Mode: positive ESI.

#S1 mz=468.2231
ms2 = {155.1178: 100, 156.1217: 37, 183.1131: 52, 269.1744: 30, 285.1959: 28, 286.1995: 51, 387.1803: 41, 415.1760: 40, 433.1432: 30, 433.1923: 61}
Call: Ion formula C23H34NO9+; adduct and structure open. This scan alone may not settle the call. Observed at 6.1 min.

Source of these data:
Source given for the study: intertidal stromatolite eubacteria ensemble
Acquired on: Q Exactive
This injection: method: C18 reverse phase, positive ESI, Q Exactive; material: pool water (dissolved organic matter); setting: stromatolite barrage pool; site: S1
Project: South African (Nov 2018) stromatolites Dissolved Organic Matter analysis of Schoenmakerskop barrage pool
